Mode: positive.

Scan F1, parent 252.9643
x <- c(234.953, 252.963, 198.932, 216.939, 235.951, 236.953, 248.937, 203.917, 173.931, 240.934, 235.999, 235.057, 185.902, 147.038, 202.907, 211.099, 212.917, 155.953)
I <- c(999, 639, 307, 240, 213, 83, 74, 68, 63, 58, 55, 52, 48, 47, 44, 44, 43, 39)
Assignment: Reads as inorganic or metal-containing ion. (p = 0.80). Observed at 275 s.

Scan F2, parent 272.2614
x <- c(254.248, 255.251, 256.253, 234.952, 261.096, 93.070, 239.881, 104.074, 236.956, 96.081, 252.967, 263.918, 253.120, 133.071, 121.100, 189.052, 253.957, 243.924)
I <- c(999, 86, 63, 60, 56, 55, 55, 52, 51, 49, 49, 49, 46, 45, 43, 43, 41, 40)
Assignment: Ion formula C16H34NO2+; adduct and structure open. A better scan would help confirm this. (p = 0.93). Observed at 293 s.
Assigned peaks: 254.248 C16H32NO+ (loss of H2O) | 121.100 C9H13+ (loss of C7H21NO2) | 96.081 C6H10N+ (loss of C10H24O2) | 93.070 C7H9+ (loss of C9H25NO2)

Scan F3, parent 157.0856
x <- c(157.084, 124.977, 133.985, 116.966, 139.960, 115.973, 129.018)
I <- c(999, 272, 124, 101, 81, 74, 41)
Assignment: Reads as inorganic or metal-containing ion. A better scan would help confirm this. (p = 0.74). Observed at 301 s.

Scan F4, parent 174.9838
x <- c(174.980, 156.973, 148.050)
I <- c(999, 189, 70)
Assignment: Reads as inorganic or metal-containing ion. A better scan would help confirm this. (p = 0.78). Observed at 278 s.

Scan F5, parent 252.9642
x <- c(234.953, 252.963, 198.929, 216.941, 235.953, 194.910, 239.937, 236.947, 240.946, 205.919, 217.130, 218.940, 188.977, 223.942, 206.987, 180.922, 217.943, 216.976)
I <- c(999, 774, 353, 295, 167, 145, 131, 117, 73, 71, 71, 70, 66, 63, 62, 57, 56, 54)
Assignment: Reads as inorganic or metal-containing ion. (p = 0.80). Observed at 287 s.

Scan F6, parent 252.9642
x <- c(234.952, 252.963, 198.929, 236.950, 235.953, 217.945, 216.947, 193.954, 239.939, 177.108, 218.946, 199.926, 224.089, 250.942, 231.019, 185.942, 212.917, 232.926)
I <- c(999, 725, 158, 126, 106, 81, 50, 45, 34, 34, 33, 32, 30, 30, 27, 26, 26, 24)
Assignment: Reads as inorganic or metal-containing ion. (p = 0.80). Observed at 279 s.

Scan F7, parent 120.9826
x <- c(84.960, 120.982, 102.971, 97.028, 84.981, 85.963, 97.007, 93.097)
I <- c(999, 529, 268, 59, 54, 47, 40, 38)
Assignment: Reads as inorganic or metal-containing ion. A better scan would help confirm this. (p = 0.73). Observed at 302 s.

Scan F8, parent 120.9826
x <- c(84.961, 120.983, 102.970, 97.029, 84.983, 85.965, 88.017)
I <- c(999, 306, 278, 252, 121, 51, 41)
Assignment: Reads as inorganic or metal-containing ion. A better scan would help confirm this. (p = 0.70). Observed at 301 s.

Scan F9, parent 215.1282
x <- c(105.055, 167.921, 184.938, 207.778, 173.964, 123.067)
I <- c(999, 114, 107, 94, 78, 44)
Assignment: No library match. Formula candidates: C11H19O4+ 0.39. Observed at 281 s.

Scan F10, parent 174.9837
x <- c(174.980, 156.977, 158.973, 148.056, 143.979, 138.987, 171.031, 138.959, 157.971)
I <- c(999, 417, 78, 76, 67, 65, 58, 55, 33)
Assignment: Reads as inorganic or metal-containing ion. A better scan would help confirm this. (p = 0.78). Observed at 276 s.

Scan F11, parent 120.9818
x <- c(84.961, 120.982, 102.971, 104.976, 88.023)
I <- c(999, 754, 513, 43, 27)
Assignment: Reads as inorganic or metal-containing ion. A better scan would help confirm this. (p = 0.75). Observed at 275 s.

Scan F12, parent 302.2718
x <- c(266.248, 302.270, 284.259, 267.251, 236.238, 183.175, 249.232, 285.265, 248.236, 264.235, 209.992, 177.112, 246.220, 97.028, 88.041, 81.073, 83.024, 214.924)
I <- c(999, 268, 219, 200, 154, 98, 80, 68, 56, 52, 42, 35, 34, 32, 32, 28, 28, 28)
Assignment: Tentatively the lipid SPB 17:1;O3 (C17H35NO3, [M+H]+). (p = 0.64). Observed at 273 s.
Assigned peaks: 302.270 C17H36NO3+ (precursor) | 284.259 C17H34NO2+ (loss of H2O) | 266.248 C17H32NO+ (loss of 2 H2O) | 248.236 C17H30N+ (loss of 3 H2O) | 236.238 C16H30N+ (loss of CH6O3) | 183.175 C12H23O+ (loss of C5H13NO2)

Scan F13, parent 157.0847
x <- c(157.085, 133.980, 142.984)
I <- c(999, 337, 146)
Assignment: Reads as inorganic or metal-containing ion. (p = 0.80). Observed at 294 s.

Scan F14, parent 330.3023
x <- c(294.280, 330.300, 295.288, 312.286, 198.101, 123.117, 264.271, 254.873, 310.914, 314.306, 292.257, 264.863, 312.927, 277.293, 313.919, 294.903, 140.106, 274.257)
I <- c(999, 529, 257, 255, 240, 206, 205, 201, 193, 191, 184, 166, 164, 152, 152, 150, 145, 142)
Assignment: Best ion formula, uncertain: C19H40NO3+. Observed at 301 s.

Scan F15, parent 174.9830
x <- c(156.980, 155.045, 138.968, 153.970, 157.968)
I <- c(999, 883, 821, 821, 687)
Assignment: Reads as inorganic or metal-containing ion. A better scan would help confirm this. (p = 0.72). Observed at 296 s.

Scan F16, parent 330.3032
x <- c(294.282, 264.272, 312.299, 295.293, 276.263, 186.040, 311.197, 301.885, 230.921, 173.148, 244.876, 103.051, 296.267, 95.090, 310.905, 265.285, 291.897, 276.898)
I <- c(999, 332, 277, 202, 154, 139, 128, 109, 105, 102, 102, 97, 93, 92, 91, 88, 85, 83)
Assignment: Best ion formula, uncertain: C19H40NO3+. (p = 0.51). Observed at 300 s.
Assigned peaks: 294.282 C19H36NO+ (loss of 2 H2O) | 264.272 C18H34N+ (loss of CH6O3)

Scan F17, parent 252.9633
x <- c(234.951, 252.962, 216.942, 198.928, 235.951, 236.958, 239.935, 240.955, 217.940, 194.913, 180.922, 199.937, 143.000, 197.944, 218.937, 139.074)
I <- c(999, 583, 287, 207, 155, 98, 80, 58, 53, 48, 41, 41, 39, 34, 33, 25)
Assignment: Reads as inorganic or metal-containing ion. (p = 0.80). Observed at 273 s.

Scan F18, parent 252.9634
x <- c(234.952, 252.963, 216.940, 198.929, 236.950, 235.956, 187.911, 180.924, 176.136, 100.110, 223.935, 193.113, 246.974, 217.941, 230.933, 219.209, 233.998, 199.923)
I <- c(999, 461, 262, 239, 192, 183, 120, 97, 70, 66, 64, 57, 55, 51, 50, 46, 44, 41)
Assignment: Reads as inorganic or metal-containing ion. (p = 0.80). Observed at 293 s.

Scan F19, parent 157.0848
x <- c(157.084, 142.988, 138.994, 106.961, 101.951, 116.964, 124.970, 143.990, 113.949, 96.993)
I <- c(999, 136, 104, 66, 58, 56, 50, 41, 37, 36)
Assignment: Reads as inorganic or metal-containing ion. A better scan would help confirm this. (p = 0.61). Observed at 290 s.

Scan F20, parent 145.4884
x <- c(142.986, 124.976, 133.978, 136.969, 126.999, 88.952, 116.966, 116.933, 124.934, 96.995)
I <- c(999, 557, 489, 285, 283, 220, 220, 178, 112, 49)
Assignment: Reads as inorganic or metal-containing ion. (p = 0.80). Observed at 276 s.

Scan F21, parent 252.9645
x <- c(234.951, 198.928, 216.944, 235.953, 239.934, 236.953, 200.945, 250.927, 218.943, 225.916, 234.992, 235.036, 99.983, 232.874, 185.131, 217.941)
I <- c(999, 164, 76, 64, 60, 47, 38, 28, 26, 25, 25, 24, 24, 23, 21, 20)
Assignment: Reads as inorganic or metal-containing ion. (p = 0.80). Observed at 282 s.

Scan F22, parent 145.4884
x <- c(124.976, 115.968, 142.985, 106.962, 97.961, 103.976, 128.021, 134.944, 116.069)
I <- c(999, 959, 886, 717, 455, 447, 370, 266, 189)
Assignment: Reads as inorganic or metal-containing ion. A better scan would help confirm this. (p = 0.64). Observed at 283 s.

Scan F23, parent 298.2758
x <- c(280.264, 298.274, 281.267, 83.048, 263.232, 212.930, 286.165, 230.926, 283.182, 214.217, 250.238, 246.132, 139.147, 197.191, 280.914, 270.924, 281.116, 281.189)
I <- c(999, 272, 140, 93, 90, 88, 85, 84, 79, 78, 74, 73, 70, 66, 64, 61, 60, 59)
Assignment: Likely formula C18H35NO2 ([M+H]+, ion C18H36NO2+). (p = 0.81). Observed at 290 s.
Assigned peaks: 298.274 C18H36NO2+ (precursor) | 280.264 C18H34NO+ (loss of H2O) | 214.217 C13H28NO+ (loss of C5H8O) | 197.191 C13H25O+ (loss of C5H11NO) | 139.147 C10H19+ (loss of C8H17NO2) | 83.048 C5H7O+

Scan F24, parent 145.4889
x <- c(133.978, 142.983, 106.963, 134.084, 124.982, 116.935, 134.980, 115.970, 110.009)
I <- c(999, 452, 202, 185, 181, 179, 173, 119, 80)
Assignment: Reads as inorganic or metal-containing ion. (p = 0.80). Observed at 298 s.

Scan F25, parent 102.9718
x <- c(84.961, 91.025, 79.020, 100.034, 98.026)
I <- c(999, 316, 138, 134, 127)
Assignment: Reads as inorganic or metal-containing ion. A better scan would help confirm this. (p = 0.68). Observed at 298 s.

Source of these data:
Sample origin: Homo sapiens
Mass spectrometer: maXis
Sample metadata: method: C18 reverse phase, ESI positive, maXis; extract: ethanol-water 1:1; clinical group: healthy; material: facial skin swab
Study: Shiseido skin samples
Keywords: skin, beauty products
Accession: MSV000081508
